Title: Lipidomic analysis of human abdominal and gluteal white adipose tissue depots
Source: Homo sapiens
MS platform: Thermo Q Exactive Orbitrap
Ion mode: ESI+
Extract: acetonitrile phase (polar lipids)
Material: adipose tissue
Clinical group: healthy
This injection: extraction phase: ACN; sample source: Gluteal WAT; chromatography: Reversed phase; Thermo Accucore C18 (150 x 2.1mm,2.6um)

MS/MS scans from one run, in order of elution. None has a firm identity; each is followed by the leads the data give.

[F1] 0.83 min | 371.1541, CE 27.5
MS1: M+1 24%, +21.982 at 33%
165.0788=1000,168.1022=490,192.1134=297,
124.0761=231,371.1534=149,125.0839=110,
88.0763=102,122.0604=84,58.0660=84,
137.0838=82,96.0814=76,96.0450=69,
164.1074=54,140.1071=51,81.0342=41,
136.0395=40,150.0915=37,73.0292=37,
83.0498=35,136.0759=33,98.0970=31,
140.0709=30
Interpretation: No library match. Candidate ion formulas, none certain: C19H23N4O2S+ 0.45. Small ions: 124.0761 C7H10NO+, 122.0604 C7H8NO+, 88.0763 C4H10NO+.

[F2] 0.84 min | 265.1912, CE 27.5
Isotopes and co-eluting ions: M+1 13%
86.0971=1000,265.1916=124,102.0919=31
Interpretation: Ion formula probably C15H25N2O2+. Another ion of the same compound would help confirm this.

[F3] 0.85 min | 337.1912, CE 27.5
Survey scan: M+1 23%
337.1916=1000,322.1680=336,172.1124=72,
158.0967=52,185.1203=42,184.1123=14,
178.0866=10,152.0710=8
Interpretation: Ion formula probably C21H25N2O2+.

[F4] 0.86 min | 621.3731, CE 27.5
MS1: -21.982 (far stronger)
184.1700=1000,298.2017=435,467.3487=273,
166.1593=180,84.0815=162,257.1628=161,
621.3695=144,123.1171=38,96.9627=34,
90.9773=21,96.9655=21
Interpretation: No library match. Candidate ion formulas, none certain: C31H54N2NaO9+ 0.11. Small ions: 166.1593 C11H20N+, 84.0815 C5H10N+.

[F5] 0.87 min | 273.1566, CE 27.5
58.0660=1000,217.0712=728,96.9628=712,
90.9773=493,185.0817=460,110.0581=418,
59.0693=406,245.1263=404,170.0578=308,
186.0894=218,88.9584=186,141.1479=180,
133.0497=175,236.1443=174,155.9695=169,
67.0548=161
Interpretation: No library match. Formula: undetermined. Precursor loses C2H4 to 245.1263. Small ions: 67.0548 C5H7+. The spectrum may be mixed.

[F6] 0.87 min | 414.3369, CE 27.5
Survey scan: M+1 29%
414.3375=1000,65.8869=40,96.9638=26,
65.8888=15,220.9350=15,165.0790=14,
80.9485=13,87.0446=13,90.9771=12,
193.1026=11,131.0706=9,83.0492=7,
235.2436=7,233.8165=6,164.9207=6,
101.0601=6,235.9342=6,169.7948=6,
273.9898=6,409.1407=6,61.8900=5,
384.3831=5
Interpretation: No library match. Formula: undetermined. Small ions: 131.0706 C6H11O3+, 87.0446 C4H7O2+, 83.0492 C5H7O+.

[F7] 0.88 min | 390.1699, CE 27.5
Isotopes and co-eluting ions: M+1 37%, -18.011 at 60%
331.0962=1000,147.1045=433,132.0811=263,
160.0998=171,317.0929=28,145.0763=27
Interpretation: Tentatively CCN(CC[N+](C)(C)C)c1ccc(N=Nc2ccc([N+](=O)[O-])cc2Cl)cc1 (C19H25ClN5O2, [M]+). Class: Benzene and substituted derivatives.
Candidates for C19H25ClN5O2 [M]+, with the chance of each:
CCN(CC[N+](C)(C)C)c1ccc(N=Nc2ccc([N+](=O)[O-])cc2Cl)cc1, p=0.70
not listed, p=0.30

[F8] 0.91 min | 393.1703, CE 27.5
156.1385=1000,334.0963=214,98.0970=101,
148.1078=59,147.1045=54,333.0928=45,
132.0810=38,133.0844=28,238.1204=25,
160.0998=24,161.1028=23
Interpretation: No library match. Formula: undetermined. Small ions: 156.1385 C9H18NO+, 98.0970 C6H12N+. The spectrum may be mixed.
